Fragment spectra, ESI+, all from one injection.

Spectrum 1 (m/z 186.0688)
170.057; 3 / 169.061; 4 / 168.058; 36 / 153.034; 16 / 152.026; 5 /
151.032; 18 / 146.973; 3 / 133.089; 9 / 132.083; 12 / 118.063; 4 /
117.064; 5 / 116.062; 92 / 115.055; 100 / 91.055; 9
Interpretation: Ion formula probably C9H13ClNO+. Class: Benzene and substituted derivatives. Possibly formed in the source. (p = 0.90). Retention time: 3.7 min.
Peak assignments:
m/z 91.055 C7H7+ (C2H6ClNO lost)
m/z 151.032 C9H8Cl+ (H2O + NH3 lost)
m/z 152.026 C8H7ClN+ (CH6O lost)
m/z 168.058 C9H11ClN+ (H2O lost)

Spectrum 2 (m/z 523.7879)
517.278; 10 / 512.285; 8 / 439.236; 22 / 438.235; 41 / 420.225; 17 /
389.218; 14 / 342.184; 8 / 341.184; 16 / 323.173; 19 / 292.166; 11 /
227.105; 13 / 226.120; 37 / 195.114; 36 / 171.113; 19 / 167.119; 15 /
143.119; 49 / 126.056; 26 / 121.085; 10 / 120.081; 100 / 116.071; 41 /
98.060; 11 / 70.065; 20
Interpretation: By mass alone: 120.081 C8H10N+, 116.071 C5H10NO2+, 70.065 C4H8N+. No formula scored well. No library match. Retention time: 3.7 min.

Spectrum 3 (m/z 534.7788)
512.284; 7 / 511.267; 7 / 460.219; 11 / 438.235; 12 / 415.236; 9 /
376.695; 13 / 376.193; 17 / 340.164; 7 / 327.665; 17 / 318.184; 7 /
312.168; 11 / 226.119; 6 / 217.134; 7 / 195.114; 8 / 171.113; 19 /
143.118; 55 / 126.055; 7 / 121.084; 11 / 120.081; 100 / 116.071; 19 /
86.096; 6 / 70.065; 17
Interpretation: By mass alone: 120.081 C8H10N+, 116.071 C5H10NO2+, 86.096 C5H12N+, 70.065 C4H8N+. No formula scored well. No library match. Retention time: 3.7 min.

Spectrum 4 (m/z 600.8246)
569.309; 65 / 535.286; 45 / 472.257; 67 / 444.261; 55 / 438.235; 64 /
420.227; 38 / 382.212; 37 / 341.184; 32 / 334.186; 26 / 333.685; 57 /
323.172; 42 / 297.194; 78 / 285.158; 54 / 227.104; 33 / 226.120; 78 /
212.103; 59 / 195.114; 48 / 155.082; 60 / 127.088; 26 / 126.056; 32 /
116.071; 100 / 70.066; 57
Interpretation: By mass alone: 116.071 C5H10NO2+, 70.066 C4H8N+. No formula scored well. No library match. Retention time: 3.8 min.

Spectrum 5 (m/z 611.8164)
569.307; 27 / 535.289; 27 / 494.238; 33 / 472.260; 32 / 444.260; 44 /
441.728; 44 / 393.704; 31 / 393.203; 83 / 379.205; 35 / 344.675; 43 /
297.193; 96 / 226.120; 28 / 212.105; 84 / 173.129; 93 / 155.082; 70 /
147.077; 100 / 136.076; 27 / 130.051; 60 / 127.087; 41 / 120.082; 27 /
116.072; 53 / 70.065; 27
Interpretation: By mass alone: 120.082 C8H10N+, 116.072 C5H10NO2+, 70.065 C4H8N+. No formula scored well. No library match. Retention time: 3.8 min.

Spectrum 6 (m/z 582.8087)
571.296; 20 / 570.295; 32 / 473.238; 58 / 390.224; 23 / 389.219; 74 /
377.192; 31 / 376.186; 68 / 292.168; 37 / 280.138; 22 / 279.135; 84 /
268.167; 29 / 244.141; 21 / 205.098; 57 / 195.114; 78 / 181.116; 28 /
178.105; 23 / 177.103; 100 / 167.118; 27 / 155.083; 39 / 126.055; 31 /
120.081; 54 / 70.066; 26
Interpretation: By mass alone: 120.081 C8H10N+, 70.066 C4H8N+. No formula scored well. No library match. Retention time: 3.8 min.

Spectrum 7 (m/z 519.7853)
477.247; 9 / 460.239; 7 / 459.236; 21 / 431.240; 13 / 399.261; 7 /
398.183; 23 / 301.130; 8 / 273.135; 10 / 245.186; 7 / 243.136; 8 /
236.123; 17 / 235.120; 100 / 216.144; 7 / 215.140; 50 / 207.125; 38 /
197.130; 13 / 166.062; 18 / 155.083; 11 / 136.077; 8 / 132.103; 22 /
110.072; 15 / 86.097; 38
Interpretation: By mass alone: 86.097 C5H12N+. No formula scored well. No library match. Retention time: 3.8 min.

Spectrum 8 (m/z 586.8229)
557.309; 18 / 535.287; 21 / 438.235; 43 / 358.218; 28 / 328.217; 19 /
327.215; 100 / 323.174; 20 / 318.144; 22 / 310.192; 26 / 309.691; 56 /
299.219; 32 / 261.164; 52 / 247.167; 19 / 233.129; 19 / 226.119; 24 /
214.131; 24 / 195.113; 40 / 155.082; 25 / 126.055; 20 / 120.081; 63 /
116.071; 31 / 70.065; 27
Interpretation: By mass alone: 116.071 C5H10NO2+, 70.065 C4H8N+. No formula scored well. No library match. Retention time: 3.9 min.

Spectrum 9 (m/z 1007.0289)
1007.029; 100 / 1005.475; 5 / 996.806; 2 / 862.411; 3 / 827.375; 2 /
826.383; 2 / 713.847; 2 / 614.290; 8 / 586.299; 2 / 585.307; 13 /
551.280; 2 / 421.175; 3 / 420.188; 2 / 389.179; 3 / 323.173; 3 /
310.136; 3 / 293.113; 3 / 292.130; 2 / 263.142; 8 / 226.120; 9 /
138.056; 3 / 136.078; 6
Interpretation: No formula scored well. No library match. Retention time: 3.9 min.

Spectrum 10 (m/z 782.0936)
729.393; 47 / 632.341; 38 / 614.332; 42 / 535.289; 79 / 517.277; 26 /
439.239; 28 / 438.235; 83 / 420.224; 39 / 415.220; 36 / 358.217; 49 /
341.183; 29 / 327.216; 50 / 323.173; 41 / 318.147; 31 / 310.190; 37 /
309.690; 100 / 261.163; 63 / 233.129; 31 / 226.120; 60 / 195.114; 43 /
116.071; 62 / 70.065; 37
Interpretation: By mass alone: 116.071 C5H10NO2+, 70.065 C4H8N+. No formula scored well. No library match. Retention time: 3.9 min.

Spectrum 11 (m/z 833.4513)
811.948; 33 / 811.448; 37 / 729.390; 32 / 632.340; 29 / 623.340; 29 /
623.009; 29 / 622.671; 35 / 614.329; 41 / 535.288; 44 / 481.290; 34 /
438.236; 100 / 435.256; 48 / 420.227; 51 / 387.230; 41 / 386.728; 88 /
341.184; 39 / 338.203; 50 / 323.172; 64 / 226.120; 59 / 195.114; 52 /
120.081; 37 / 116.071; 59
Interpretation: By mass alone: 116.071 C5H10NO2+. No formula scored well. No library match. Retention time: 4.0 min.

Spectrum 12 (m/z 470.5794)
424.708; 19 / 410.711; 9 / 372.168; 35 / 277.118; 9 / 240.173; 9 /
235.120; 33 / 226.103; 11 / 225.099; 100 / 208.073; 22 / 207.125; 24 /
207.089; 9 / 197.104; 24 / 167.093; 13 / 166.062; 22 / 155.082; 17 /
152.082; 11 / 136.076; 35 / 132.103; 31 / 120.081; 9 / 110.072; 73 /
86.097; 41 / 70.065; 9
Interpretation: By mass alone: 120.081 C8H10N+, 86.097 C5H12N+, 70.065 C4H8N+. No formula scored well. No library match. Retention time: 4.0 min.

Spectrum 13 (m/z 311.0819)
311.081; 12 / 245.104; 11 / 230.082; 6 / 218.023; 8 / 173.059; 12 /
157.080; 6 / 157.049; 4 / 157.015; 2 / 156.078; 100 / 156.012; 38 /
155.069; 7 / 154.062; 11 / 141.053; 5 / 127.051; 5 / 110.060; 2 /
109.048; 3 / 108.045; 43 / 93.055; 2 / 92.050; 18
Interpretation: Likely Sulfadimethoxine, COc1cc(NS(=O)(=O)c2ccc(N)cc2)nc(OC)n1 (C12H14N4O4S, [M+H]+). Class: Benzene and substituted derivatives. (p = 0.79). Retention time: 4.0 min.
Peak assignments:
m/z 92.050 C6H6N+ (*c1ccc(N)cc1)
m/z 108.045 C6H6NO+
m/z 127.051 C5H7N2O2+
m/z 154.062 C6H8N3O2+ (*Nc1cc(OC)nc(OC)n1)
m/z 156.012 C6H6NO2S+ (*S(=O)(=O)c1ccc(N)cc1)
m/z 156.078 C6H10N3O2+ (*Nc1cc(OC)nc(OC)n1)
m/z 218.023 C6H8N3O4S+ (*S(=O)(=O)Nc1cc(OC)nc(OC)n1)
m/z 245.104 C12H13N4O2+ (H2O2S lost)
m/z 311.081 C12H15N4O4S+ precursor
Chance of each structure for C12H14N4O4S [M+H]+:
Sulfadimethoxine, COc1cc(NS(=O)(=O)c2ccc(N)cc2)nc(OC)n1 (0.79)
sulphamoprine, COc1cc(OC)nc(NS(=O)(=O)c2ccc(N)cc2)n1 (0.09)
Sulfadoxine, COc1ncnc(NS(=O)(=O)c2ccc(N)cc2)c1OC (0.05)
not listed (0.07)

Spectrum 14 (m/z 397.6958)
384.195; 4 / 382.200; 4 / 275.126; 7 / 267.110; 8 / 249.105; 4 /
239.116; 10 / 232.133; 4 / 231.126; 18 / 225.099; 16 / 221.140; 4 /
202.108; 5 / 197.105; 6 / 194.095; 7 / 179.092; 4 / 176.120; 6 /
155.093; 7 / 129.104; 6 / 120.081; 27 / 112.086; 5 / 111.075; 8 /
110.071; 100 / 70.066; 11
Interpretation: By mass alone: 129.104 C6H13N2O+, 120.081 C8H10N+, 70.066 C4H8N+. No formula scored well. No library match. Retention time: 4.1 min.

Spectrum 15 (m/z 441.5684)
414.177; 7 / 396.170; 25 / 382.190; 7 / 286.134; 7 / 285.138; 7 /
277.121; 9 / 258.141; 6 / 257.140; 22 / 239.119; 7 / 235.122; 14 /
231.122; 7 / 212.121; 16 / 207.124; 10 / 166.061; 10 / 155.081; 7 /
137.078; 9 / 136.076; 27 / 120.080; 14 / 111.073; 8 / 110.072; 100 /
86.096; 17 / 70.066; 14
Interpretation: By mass alone: 86.096 C5H12N+, 70.066 C4H8N+. No formula scored well. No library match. Retention time: 4.1 min.

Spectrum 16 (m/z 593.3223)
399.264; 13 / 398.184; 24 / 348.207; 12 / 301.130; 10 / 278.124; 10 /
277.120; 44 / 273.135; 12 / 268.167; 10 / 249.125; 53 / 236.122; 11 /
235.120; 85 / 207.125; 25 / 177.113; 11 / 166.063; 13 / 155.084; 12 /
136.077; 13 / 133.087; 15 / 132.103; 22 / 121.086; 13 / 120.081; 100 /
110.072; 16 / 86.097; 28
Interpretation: By mass alone: 136.077 C8H10NO+, 132.103 C6H14NO2+, 120.081 C8H10N+, 86.097 C5H12N+. No formula scored well. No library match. Retention time: 4.2 min.

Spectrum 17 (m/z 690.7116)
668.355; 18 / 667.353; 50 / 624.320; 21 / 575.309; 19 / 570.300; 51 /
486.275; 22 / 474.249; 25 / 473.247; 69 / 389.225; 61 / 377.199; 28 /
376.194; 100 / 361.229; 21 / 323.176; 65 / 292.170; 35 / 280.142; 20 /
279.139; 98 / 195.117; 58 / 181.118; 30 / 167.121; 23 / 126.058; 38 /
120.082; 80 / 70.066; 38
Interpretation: By mass alone: 120.082 C8H10N+, 70.066 C4H8N+. No formula scored well. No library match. Retention time: 4.3 min.

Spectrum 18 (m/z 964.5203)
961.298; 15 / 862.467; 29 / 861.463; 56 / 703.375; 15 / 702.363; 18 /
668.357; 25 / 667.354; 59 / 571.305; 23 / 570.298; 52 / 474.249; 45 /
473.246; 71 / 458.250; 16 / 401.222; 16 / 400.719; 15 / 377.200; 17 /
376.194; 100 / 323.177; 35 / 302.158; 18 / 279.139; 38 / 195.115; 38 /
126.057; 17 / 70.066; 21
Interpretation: By mass alone: 70.066 C4H8N+. No formula scored well. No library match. Retention time: 4.3 min.

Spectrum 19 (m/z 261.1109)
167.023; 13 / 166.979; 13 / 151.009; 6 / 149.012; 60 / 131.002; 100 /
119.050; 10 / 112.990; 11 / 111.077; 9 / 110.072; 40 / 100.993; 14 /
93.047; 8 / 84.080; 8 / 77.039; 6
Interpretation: Likely calcium adduct ion: CaC7H22N2O4Na+. (p = 0.60). Retention time: 4.7 min.

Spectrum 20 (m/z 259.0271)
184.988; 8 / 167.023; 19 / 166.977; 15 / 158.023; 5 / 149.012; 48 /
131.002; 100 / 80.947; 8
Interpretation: Reads as metal adduct ion. (p = 0.82). Retention time: 5.4 min.

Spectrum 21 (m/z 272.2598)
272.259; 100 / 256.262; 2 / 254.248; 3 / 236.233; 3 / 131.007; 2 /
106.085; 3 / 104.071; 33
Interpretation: Ion formula C16H34NO2+; adduct and structure open. A better scan would help confirm this. (p = 0.90). Retention time: 5.5 min.
Peak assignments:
m/z 104.071 C4H10NO2+
m/z 254.248 C16H32NO+ (H2O lost)
m/z 272.259 C16H34NO2+ precursor

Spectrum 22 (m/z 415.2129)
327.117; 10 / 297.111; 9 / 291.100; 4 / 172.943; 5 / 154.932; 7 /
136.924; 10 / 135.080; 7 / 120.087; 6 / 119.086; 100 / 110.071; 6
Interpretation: Ion formula probably C24H31O6+. (p = 0.84). Retention time: 5.6 min.
Peak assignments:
m/z 119.086 C9H11+
m/z 135.080 C9H11O+
m/z 297.111 C18H17O4+
Chance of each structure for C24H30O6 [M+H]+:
Austinoneol, C=C1C2(C)CC3=C(C)C4(C=CC(=O)OC4(C)C)CCC3(C)C1(C(=O)OC)C(=O)C2O (0.14)
not listed (0.86)

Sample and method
Sample origin: Homo sapiens
Instrument: maXis
Extract: methanol
Method: Vials
Treatment: after tooth brushing
Time: time point 9
Material: saliva
Project: SEED - Saliva Metabolomics
Repository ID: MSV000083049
